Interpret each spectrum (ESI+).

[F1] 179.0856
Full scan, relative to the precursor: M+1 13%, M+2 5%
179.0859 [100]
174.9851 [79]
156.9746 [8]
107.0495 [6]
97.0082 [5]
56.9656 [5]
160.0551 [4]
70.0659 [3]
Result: Ion formula C14H11+; adduct and structure open. May be an in-source fragment. tR 2.8 min. Energy setting: 55.

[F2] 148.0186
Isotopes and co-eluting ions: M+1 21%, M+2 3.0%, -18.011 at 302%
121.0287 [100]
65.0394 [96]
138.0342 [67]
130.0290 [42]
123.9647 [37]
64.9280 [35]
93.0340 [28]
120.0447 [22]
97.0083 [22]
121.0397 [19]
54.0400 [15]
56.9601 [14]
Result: No annotation. tR 2.9 min. Energy setting: 55.

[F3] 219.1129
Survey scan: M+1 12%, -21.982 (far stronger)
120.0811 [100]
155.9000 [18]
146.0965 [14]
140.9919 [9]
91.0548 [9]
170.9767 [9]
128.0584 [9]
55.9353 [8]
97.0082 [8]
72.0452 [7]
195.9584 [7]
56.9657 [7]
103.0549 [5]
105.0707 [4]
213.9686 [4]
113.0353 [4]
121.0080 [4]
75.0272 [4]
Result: C12H15N2O2+; most likely C12H14N2O2 as [M+H]+. No structure assigned. This scan alone may not settle the call. Estimated probability 0.78. tR 2.9 min. Energy setting: 55.
Ranked candidates for C12H14N2O2 [M+H]+: Cyclo(L-Phe-Ala), CC1NC(=O)C(Cc2ccccc2)NC1=O (24%); not listed (76%)
Fragment ions: 72.0452 C3H6NO+ loss of C9H9NO; 91.0548 C7H7+ loss of C5H8N2O2; 103.0549 C8H7+ loss of C4H8N2O2; 105.0707 C8H9+ loss of C4H6N2O2; 113.0353 C4H5N2O2+ loss of C8H10; 120.0811 C8H10N+ loss of C4H5NO2; 146.0965 C10H12N+ loss of C2H3NO2

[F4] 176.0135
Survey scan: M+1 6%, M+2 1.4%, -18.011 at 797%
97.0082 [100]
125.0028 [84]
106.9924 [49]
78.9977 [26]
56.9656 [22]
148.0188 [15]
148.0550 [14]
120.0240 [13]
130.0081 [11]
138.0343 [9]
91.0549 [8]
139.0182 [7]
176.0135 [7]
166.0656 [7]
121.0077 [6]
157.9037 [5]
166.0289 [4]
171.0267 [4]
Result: Losses from the precursor: CO to 148.0188, CH2O2 to 130.0081. tR 2.9 min. Energy setting: 55.

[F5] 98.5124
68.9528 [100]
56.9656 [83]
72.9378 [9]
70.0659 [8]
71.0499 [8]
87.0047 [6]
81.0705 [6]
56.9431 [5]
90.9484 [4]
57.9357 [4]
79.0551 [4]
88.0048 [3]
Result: No annotation. The spectrum may be mixed. tR 2.8 min. Energy setting: 55.

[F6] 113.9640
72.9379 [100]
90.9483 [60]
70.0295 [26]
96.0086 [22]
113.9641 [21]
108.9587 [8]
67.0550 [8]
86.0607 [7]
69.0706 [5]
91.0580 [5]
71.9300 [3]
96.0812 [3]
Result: Unknown. tR 2.9 min. Energy setting: 55.

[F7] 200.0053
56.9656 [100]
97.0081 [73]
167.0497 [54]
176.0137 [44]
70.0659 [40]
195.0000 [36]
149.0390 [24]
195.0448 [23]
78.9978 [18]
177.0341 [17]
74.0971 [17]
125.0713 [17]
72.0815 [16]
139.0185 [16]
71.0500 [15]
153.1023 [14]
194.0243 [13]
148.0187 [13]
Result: Unknown. The spectrum may be mixed. tR 2.9 min. Energy setting: 55.

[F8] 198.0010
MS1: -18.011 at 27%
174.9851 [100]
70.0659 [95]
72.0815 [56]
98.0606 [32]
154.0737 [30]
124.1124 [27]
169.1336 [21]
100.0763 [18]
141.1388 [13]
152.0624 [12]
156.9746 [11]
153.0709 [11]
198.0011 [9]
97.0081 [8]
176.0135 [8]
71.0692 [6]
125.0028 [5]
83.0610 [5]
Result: Unassigned. tR 2.9 min. Energy setting: 55.

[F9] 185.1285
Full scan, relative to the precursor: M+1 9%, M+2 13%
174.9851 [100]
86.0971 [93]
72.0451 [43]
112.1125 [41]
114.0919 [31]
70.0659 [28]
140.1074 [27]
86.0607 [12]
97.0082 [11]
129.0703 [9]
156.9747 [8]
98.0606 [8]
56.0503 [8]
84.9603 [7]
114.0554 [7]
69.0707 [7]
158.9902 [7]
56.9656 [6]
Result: Ion formula C9H17N2O2+; adduct and structure open. Class: Carboxylic acids and derivatives. Estimated probability 0.98. tR 2.9 min. Energy setting: 55.
Ranked candidates for C9H16N2O2 [M+H]+: 3-methyl-6-(2-methylpropyl)piperazine-2,5-dione, CC(C)CC1NC(=O)C(C)NC1=O (18%); not listed (82%)
Fragment ions: 56.0503 C3H6N+ loss of C6H11NO2; 69.0707 C5H9+ loss of C4H8N2O2; 70.0659 C4H8N+ loss of C5H9NO2; 72.0451 C3H6NO+ loss of C6H11NO; 86.0607 C4H8NO+ loss of C5H9NO; 86.0971 C5H12N+ loss of C4H5NO2; 98.0606 C5H8NO+ loss of C4H9NO; 112.1125 C7H14N+ loss of C2H3NO2; 114.0554 C5H8NO2+ loss of C4H9N; 114.0919 C6H12NO+ loss of C3H5NO; 140.1074 C8H14NO+ loss of CH3NO

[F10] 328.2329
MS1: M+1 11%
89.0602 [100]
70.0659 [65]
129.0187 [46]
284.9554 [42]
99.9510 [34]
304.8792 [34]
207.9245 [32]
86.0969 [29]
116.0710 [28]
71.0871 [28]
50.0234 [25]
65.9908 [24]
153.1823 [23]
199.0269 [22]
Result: Fragments with one fitting formula: 116.0710 C5H10NO2+, 89.0602 C4H9O2+, 86.0969 C5H12N+. tR 2.8 min. Energy setting: 55.

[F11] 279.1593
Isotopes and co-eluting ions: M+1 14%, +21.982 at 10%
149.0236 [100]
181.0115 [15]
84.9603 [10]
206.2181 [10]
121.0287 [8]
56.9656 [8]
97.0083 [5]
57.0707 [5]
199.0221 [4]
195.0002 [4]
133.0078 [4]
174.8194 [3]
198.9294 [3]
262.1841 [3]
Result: Tentatively Dibutyl phthalate, CCCCOC(=O)c1ccccc1C(=O)OCCCC or a related isomer (C16H22O4, [M+H]+). Estimated probability 0.54. tR 2.9 min. Energy setting: 55.
Ranked candidates for C16H22O4 [M+H]+: Dibutyl phthalate, CCCCOC(=O)c1ccccc1C(=O)OCCCC (54%); Diisobutyl phthalate, CC(C)COC(=O)c1ccccc1C(=O)OCC(C)C (14%); not listed (32%)
Fragment ions: 57.0707 C4H9+; 121.0287 C7H5O2+ loss of C9H18O2; 149.0236 C8H5O3+ loss of C8H18O

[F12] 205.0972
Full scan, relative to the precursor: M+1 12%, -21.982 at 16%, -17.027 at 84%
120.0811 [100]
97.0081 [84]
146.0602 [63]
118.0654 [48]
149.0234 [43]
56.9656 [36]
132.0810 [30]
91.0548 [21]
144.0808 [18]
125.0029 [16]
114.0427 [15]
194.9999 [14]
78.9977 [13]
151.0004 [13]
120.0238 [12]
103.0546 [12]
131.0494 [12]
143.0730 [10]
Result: C11H13N2O2+; most likely C11H12N2O2 as [M+H]+. No structure assigned. Estimated probability 0.76. tR 2.8 min. Energy setting: 55.
Fragment ions: 91.0548 C7H7+ loss of C4H6N2O2; 103.0546 C8H7+ loss of C3H6N2O2; 118.0654 C8H8N+ loss of C3H5NO2; 120.0811 C8H10N+ loss of C3H3NO2; 131.0494 C9H7O+ loss of C2H6N2O; 132.0810 C9H10N+ loss of C2H3NO2; 143.0730 C10H9N+•; 144.0808 C10H10N+ loss of CH3NO2; 146.0602 C9H8NO+ loss of C2H5NO

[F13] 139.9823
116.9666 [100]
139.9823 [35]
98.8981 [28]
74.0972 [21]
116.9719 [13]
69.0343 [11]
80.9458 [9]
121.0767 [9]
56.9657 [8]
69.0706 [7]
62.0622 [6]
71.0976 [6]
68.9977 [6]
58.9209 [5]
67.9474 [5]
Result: Likely inorganic or metal-containing ion. Estimated probability 0.80. tR 2.9 min. Energy setting: 55.

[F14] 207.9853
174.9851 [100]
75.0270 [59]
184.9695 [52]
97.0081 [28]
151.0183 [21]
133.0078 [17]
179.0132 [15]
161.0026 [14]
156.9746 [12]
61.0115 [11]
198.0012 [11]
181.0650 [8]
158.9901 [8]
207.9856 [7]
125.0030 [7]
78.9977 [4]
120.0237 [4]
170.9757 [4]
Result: Likely inorganic or metal-containing ion. This scan alone may not settle the call. Estimated probability 0.78. tR 2.9 min. Energy setting: 55.

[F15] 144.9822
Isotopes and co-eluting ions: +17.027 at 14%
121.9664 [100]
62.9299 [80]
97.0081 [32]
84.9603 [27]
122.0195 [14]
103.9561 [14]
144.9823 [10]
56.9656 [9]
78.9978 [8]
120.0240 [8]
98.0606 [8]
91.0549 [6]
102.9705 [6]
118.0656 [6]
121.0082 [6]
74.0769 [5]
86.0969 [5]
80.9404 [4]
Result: Likely inorganic or metal-containing ion. Estimated probability 0.80. tR 2.8 min. Energy setting: 55.

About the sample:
Sample origin: Bacteroides thetaiotaomicron
Instrument: Thermo Q-Exactive HF
Treatment: 13C-labelled inulin tracer
Material: microbial cells
Time: 24 h
Strain: ATCC 29148
Method: Fmoc-derivatization-LC-HRMS
Sample: sample source: Bacteroides thetaiotaomicron cells
Project: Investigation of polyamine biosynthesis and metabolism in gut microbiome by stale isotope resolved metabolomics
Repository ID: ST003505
